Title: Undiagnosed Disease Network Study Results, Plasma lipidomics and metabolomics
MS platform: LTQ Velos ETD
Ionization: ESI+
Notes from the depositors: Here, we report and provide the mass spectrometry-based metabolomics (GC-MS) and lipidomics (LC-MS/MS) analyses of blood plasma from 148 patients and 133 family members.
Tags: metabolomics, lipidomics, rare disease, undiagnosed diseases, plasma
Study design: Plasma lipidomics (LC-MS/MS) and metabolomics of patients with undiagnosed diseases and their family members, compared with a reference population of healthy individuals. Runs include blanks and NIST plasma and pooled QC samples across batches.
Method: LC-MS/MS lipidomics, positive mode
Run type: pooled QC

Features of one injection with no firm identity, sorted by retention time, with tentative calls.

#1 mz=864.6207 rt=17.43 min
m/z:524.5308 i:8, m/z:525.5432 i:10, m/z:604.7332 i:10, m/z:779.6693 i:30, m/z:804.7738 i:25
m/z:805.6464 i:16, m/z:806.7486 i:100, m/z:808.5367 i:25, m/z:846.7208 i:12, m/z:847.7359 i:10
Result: Best ion formula, uncertain: C46H90NO11S+. A better scan would help confirm this. Much of the strong signal is not assigned to this ion.

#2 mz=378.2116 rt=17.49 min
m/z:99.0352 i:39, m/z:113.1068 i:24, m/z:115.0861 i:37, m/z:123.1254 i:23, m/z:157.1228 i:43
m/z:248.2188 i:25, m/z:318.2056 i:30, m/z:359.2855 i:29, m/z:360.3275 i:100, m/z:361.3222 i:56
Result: Small ions: 157.1228 C9H17O2+, 115.0861 C5H11N2O+, 113.1068 C6H13N2+. No formula scored well. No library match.

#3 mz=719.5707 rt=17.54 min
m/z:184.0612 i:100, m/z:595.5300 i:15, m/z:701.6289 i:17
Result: A weak lead: SM 34:1;O3, C39H79N2O7P, [M+H]+. A better scan would help confirm this. Estimated probability 0.69.

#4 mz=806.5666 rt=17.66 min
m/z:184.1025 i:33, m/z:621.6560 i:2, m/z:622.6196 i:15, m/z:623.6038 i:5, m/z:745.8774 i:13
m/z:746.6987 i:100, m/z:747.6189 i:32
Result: Best ion formula, uncertain: C46H81NO8P+. Much of the strong signal is not assigned to this ion.

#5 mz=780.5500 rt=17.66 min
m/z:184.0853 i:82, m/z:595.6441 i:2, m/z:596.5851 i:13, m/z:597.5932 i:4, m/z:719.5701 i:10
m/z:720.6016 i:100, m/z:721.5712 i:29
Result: Best ion formula, uncertain: C44H79NO8P+. Much of the strong signal is not assigned to this ion.

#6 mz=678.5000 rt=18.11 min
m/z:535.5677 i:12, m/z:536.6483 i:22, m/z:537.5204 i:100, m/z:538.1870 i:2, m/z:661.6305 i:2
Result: Reads as inorganic or metal-containing ion. Estimated probability 0.65.

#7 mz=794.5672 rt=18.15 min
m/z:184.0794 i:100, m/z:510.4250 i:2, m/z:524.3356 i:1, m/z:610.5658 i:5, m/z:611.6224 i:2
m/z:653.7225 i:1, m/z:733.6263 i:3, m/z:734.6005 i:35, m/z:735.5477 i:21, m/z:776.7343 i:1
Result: Best ion formula, uncertain: C45H81NO8P+. A better scan would help confirm this. Much of the strong signal is not assigned to this ion.

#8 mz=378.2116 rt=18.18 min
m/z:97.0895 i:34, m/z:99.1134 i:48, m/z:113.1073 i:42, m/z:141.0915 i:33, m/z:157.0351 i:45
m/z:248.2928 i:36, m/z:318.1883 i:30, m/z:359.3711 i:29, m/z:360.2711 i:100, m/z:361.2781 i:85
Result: Small ions: 141.0915 C8H13O2+, 113.1073 C6H13N2+. No formula scored well. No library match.

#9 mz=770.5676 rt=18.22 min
m/z:184.0751 i:100 assignment:C12H10NO+, m/z:508.3654 i:1, m/z:645.5681 i:61, m/z:646.5650 i:44
Result: Best ion formula, uncertain: C43H81NO8P+.

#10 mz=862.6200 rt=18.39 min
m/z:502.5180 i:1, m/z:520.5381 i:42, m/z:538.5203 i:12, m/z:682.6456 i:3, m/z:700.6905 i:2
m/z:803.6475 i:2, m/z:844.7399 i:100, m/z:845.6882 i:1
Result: Composition C46H88NO13+; not identified further. A better scan would help confirm this. Much of the strong signal is not assigned to this ion.

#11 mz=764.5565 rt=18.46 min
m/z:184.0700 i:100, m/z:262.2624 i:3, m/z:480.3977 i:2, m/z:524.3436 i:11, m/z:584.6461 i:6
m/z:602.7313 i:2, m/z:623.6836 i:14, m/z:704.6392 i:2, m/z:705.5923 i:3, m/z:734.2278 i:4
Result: Best ion formula, uncertain: C44H79NO7P+.

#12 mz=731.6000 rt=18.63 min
m/z:184.0962 i:98 assignment:C9H14NO3+, m/z:185.0711 i:27 assignment:C11H9N2O+, m/z:186.1357 i:10, m/z:237.1411 i:5, m/z:237.9915 i:4
m/z:386.2614 i:2, m/z:681.2216 i:8, m/z:682.2828 i:100, m/z:683.4198 i:2, m/z:713.6987 i:21
Result: Best ion formula, uncertain: C41H84N2O6P+. A better scan would help confirm this. Estimated probability 0.59.

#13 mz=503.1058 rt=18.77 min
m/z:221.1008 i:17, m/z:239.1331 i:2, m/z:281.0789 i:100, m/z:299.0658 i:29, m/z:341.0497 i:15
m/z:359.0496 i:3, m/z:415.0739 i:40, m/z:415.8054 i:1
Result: Reads as siloxane background ion. A better scan would help confirm this. Estimated probability 0.93.

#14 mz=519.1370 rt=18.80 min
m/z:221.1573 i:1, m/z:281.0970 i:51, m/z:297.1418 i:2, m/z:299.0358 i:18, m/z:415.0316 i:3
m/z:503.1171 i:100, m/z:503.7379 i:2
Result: Reads as siloxane background ion. A better scan would help confirm this. Estimated probability 0.93.

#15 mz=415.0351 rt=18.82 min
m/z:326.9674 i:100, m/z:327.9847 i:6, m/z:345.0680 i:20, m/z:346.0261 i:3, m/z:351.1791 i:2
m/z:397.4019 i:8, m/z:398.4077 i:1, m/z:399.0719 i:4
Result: Reads as inorganic or metal-containing ion. A better scan would help confirm this. Estimated probability 0.78.

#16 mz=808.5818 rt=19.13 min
m/z:184.0958 i:100 assignment:C9H14NO3+, m/z:522.4896 i:2, m/z:526.4003 i:1, m/z:623.8251 i:1, m/z:624.6589 i:5
m/z:625.6259 i:2, m/z:747.8071 i:5, m/z:748.6555 i:42, m/z:749.6570 i:13
Result: Best ion formula, uncertain: C46H83NO8P+. Estimated probability 0.60.

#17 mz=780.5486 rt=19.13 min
m/z:95.0848 i:2, m/z:146.9817 i:100 assignment:C2H5NaO4P+, m/z:184.0726 i:12, m/z:463.8087 i:2, m/z:465.2408 i:4
m/z:502.3320 i:3, m/z:575.5027 i:53, m/z:597.4841 i:91, m/z:721.4814 i:18, m/z:780.5418 i:4 assignment:precursor
Result: Ion C42H80NNaO8P+, likely [M+Na]+ of C42H80NO8P; structure open. Estimated probability 0.83.

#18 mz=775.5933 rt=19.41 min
m/z:146.9817 i:100, m/z:184.0732 i:4 assignment:C5H15NO4P+, m/z:272.2964 i:3, m/z:474.2968 i:6 assignment:C24H45NO6P+, m/z:570.5469 i:54
m/z:571.5497 i:6, m/z:592.5287 i:73 assignment:C37H70NO4+, m/z:593.5328 i:8, m/z:716.5212 i:20 assignment:C39H75NO8P+, m/z:775.5946 i:8 assignment:precursor
Result: Best ion formula, uncertain: C42H84N2O8P+. A better scan would help confirm this. Estimated probability 0.79.

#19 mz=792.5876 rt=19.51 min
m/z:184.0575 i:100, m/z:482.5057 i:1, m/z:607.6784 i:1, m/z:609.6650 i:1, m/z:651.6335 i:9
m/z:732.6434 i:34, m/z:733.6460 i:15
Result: Best ion formula, uncertain: C46H83NO7P+.

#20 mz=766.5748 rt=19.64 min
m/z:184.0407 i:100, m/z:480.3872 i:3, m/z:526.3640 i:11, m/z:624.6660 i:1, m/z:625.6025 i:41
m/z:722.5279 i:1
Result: Best ion formula, uncertain: C44H81NO7P+. A better scan would help confirm this.

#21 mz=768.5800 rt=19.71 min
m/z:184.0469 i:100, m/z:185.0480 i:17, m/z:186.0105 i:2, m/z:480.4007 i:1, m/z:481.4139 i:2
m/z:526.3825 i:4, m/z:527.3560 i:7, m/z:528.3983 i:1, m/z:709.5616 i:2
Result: Best ion formula, uncertain: C44H81NO7P+. The selected precursor is its M+2 isotope peak.

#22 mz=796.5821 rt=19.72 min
m/z:184.0426 i:100, m/z:510.3303 i:2, m/z:526.4144 i:1, m/z:612.5917 i:3, m/z:613.5657 i:3
m/z:735.5981 i:2, m/z:736.6087 i:27, m/z:737.5693 i:23 assignment:C43H80NO6P+•
Result: Best ion formula, uncertain: C45H83NO8P+.

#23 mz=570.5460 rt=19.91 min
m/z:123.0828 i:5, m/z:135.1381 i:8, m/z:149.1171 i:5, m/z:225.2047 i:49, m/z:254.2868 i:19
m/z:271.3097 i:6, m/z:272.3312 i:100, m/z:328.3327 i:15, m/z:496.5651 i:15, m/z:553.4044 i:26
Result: Best ion formula, uncertain: C35H72NO4+. A better scan would help confirm this.

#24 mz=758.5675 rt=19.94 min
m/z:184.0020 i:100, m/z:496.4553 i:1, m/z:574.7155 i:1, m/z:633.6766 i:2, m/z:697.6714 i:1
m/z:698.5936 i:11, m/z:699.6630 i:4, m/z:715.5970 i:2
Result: Probably PC 34:2, C42H80NO8P, as [M+H]+. Estimated probability 0.78.

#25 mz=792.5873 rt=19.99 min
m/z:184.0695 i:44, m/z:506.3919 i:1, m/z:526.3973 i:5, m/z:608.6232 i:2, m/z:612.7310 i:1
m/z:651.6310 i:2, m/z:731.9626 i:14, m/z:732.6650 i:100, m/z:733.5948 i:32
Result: Best ion formula, uncertain: C46H83NO7P+. Much of the strong signal is not assigned to this ion.

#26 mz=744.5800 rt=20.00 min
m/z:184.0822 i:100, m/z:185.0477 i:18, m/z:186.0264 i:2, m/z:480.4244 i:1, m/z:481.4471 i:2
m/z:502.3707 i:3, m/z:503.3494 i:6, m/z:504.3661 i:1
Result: Best ion formula, uncertain: C42H81NO7P+. The selected precursor is its M+2 isotope peak.

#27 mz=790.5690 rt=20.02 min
m/z:146.9817 i:59 assignment:C2H5NaO4P+, m/z:184.0733 i:2, m/z:401.2429 i:2, m/z:464.3484 i:2, m/z:585.5234 i:30
m/z:607.5059 i:85, m/z:608.5082 i:2, m/z:731.4977 i:100 assignment:C41H73NaO7P+, m/z:732.5001 i:2, m/z:790.5726 i:5 assignment:precursor
Result: Ion C44H82NNaO7P+, likely [M+Na]+ of C44H82NO7P; structure open. Estimated probability 0.75.

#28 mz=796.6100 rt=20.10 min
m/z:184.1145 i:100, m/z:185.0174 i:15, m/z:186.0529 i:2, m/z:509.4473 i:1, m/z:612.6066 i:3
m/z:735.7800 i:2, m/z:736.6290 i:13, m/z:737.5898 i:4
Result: Best ion formula, uncertain: C46H85NO7P+. The selected precursor is its M+2 isotope peak.

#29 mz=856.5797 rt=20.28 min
m/z:146.9817 i:32 assignment:C2H5NaO4P+, m/z:469.2688 i:2, m/z:513.2369 i:4, m/z:651.5344 i:18, m/z:673.5159 i:100
m/z:674.5292 i:2, m/z:797.5092 i:15 assignment:C45H75NaO8P+, m/z:856.5812 i:3 assignment:precursor
Result: A weak lead: PC 40:6, C48H84NO8P, [M+Na]+. Estimated probability 0.61.

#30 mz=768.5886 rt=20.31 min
m/z:184.1327 i:100 assignment:C10H18NO2+, m/z:502.5076 i:6, m/z:506.4167 i:2, m/z:584.6499 i:1, m/z:585.6682 i:1
m/z:627.6337 i:26 assignment:C43H81NO+•, m/z:707.6636 i:8, m/z:708.6691 i:91, m/z:709.6300 i:28
Result: Probably PC 36:2, C44H84NO8P, as [M+H-H2O]+. Estimated probability 0.72.

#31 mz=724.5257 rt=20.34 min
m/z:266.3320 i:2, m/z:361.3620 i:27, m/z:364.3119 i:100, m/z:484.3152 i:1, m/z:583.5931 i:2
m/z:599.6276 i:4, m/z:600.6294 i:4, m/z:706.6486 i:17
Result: Best ion formula, uncertain: C41H75NO7P+. Class: Glycerophospholipids. A better scan would help confirm this. Estimated probability 0.83.

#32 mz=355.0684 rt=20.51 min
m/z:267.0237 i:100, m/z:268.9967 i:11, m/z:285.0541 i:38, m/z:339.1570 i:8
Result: Reads as siloxane background ion. A better scan would help confirm this. Estimated probability 0.93.

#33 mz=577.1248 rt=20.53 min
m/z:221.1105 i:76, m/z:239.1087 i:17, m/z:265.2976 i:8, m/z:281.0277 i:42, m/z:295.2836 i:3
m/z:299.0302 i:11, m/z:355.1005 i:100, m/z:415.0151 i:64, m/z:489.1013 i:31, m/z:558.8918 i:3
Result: Reads as siloxane background ion. A better scan would help confirm this. Estimated probability 0.93.

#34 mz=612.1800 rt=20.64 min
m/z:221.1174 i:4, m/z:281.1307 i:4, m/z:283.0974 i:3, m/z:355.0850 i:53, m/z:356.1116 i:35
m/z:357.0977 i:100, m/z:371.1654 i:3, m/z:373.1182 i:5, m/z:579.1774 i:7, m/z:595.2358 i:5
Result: Reads as siloxane background ion. A better scan would help confirm this. Estimated probability 0.93.
